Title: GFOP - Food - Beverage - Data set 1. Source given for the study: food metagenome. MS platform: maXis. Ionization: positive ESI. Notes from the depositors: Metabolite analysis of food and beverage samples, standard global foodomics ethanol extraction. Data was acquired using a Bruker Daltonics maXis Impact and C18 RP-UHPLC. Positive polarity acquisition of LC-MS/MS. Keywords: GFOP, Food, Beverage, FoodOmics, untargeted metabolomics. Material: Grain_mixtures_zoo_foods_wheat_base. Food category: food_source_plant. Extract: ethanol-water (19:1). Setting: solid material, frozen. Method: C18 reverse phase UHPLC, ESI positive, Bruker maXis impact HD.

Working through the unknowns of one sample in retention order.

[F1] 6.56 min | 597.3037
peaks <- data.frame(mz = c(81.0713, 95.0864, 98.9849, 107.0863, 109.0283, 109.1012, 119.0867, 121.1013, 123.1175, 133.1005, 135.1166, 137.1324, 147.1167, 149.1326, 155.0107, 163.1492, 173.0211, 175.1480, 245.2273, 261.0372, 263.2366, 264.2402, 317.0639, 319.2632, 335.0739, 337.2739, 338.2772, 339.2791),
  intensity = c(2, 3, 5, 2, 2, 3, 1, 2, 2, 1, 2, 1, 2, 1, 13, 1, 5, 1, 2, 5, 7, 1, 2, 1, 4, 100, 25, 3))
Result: Tentatively the lipid LPI 18:2 (C27H49O12P, [M+H]+).
Assigned peaks: 98.9849 = H4O4P+ | 155.0107 = C3H8O5P+ | 173.0211 = C3H10O6P+ | 261.0372 = C6H14O9P+ | 263.2366 = C18H31O+ | 335.0739 = C9H20O11P+ | 337.2739 = C21H37O3+

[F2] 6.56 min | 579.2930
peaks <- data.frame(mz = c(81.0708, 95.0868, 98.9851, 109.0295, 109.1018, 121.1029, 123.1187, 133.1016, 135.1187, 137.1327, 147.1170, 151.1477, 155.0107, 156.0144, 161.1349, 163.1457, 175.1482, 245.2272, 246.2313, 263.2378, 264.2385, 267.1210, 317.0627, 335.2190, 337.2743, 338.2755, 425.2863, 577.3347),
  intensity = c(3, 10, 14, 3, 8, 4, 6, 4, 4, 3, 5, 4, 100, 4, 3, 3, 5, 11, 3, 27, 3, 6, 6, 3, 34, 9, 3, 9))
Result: Tentative composition C27H48O11P+.
Assigned peaks: 98.9851 = H4O4P+ | 109.1018 = C8H13+ | 133.1016 = C10H13+ | 147.1170 = C11H15+ | 155.0107 = C3H8O5P+ | 175.1482 = C13H19+ | 245.2272 = C18H29+ | 263.2378 = C18H31O+ | 337.2743 = C21H37O3+

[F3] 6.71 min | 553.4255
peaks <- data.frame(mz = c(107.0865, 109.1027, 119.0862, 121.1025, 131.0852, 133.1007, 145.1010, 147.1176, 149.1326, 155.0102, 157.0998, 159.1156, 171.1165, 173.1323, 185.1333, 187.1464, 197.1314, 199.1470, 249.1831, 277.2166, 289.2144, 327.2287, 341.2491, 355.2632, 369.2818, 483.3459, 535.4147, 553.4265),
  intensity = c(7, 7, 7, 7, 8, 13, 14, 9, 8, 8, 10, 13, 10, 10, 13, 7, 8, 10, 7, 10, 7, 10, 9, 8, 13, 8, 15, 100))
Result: The ion is C36H57O4+. A better scan would help confirm this.

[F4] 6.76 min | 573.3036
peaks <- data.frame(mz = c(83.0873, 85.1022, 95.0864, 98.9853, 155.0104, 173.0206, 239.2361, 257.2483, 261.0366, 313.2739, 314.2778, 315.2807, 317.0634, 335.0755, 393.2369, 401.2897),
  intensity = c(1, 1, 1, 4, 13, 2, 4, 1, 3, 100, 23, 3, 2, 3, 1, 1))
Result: Probably LPI 16:0, C25H49O12P, as [M+H]+.
Assigned peaks: 98.9853 = H4O4P+ | 155.0104 = C3H8O5P+ | 313.2739 = C19H37O3+

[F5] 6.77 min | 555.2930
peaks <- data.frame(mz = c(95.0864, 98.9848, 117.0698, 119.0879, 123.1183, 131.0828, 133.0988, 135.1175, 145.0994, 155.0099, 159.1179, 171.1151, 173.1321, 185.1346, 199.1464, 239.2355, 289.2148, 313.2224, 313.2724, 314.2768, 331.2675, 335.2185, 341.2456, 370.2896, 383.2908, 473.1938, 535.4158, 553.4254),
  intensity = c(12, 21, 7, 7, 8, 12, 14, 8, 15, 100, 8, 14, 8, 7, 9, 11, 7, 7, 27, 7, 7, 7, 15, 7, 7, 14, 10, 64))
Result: Tentative composition C25H48O11P+. A better scan would help confirm this.

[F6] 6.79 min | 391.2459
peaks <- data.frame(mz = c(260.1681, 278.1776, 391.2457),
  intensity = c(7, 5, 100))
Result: Tentative composition C21H36NaO5+. A better scan would help confirm this.

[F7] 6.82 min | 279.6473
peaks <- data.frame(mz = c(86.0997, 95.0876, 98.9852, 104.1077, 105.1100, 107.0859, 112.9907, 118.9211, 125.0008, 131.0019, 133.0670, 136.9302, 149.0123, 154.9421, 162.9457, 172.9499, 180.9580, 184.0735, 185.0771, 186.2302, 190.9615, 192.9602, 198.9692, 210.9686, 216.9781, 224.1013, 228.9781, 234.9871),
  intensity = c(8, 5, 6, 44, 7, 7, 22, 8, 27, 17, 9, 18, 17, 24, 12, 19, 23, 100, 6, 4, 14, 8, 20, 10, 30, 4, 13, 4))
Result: No confident match or formula.

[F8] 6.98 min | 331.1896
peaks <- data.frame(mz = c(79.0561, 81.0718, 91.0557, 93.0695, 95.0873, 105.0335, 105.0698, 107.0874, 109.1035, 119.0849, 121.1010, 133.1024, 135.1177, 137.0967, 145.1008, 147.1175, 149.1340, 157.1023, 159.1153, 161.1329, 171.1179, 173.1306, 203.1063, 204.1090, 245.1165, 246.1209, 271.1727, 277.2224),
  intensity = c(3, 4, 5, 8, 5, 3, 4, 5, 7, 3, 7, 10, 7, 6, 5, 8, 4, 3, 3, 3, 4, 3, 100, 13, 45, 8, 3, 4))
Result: By mass alone: 147.1175 C11H15+, 137.0967 C9H13O+, 121.1010 C9H13+.

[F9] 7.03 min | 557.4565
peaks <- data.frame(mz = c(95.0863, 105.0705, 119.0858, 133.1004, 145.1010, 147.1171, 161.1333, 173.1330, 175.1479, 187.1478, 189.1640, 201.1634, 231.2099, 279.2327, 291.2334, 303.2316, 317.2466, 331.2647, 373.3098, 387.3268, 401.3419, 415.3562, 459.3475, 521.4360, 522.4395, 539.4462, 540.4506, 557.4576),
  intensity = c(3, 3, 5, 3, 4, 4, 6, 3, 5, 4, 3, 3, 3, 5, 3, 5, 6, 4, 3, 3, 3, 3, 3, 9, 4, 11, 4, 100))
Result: Tentative composition C36H61O4+.
Assigned peaks: 95.0863 = C7H11+ | 105.0705 = C8H9+ | 119.0858 = C9H11+ | 145.1010 = C11H13+ | 147.1171 = C11H15+ | 161.1333 = C12H17+ | 173.1330 = C13H17+ | 175.1479 = C13H19+ | 187.1478 = C14H19+ | 189.1640 = C14H21+ | 201.1634 = C15H21+ | 279.2327 = C18H31O2+ | 291.2334 = C19H31O2+ | 303.2316 = C20H31O2+ | 331.2647 = C22H35O2+ | 373.3098 = C25H41O2+ | 387.3268 = C26H43O2+ | 401.3419 = C27H45O2+ | 459.3475 = C29H47O4+ (loss of C7H14) | 521.4360 = C36H57O2+ (loss of 2 H2O) | 539.4462 = C36H59O3+ (loss of H2O) | 557.4576 = C36H61O4+ (precursor)

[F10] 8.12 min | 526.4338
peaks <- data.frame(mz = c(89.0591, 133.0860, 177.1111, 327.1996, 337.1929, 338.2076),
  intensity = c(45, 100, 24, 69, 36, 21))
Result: Tentative composition C27H60NO8+. A better scan would help confirm this.

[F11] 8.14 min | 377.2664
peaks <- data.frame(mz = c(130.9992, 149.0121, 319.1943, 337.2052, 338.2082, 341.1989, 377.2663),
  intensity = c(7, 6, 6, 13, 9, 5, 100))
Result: The ion is C21H38NaO4+. This ion alone may not settle the call.

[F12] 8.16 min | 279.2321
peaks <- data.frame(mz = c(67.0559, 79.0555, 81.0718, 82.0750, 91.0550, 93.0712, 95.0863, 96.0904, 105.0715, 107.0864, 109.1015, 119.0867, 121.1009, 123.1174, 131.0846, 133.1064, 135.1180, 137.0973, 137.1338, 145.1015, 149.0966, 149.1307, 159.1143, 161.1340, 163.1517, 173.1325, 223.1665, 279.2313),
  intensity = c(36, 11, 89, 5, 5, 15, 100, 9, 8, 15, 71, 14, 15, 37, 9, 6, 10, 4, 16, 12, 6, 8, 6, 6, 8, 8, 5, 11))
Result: The ion is C18H31O2+. A better scan would help confirm this.
Assigned peaks: 91.0550 = C7H7+ | 95.0863 = C7H11+ | 107.0864 = C8H11+ | 109.1015 = C8H13+ | 119.0867 = C9H11+ | 121.1009 = C9H13+ | 123.1174 = C9H15+ | 135.1180 = C10H15+ | 137.0973 = C9H13O+ | 145.1015 = C11H13+ | 149.0966 = C10H13O+ | 279.2313 = C18H31O2+ (precursor)

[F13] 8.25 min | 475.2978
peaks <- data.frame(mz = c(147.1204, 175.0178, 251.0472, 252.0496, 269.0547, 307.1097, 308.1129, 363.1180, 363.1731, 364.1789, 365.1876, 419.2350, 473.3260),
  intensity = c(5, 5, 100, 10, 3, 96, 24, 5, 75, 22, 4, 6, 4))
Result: Ion C28H44O4P+, likely [M+H]+ of C28H43O4P; structure open. Class: Organic phosphoric acids and derivatives.
Structure candidates for C28H43O4P [M+H]+, most likely first: bis(2,4-ditert-butylphenyl) hydrogen phosphate, CC(C)(C)c1ccc(OP(=O)(O)Oc2ccc(C(C)(C)C)cc2C(C)(C)C)c(C(C)(C)C)c1 (30%) | bis(2,6-ditert-butylphenyl) hydrogen phosphate, CC(C)(C)c1cccc(C(C)(C)C)c1OP(=O)(O)Oc1c(C(C)(C)C)cccc1C(C)(C)C (7%) | CC(C)(C)CC(C)(C)c1ccc(OP(=O)(O)Oc2ccc(C(C)(C)CC(C)(C)C)cc2)cc1 (4%) | bis(3,5-ditert-butylphenyl) hydrogen phosphate, CC(C)(C)c1cc(OP(=O)(O)Oc2cc(C(C)(C)C)cc(C(C)(C)C)c2)cc(C(C)(C)C)c1 (3%) | not listed (56%)
Assigned peaks: 251.0472 = C12H12O4P+ | 307.1097 = C16H20O4P+ | 363.1731 = C20H28O4P+ | 419.2350 = C24H36O4P+ (loss of C4H8)

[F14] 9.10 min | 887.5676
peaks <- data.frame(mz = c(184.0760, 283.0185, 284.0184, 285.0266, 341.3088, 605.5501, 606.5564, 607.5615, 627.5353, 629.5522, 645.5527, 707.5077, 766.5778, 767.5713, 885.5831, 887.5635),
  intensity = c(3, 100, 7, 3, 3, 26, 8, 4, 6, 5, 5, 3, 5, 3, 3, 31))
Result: Tentative composition C47H84O13P+. A better scan would help confirm this.

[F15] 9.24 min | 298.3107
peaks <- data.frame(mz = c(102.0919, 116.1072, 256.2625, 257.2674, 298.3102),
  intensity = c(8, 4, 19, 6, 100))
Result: The ion is C19H40NO+. A better scan would help confirm this.
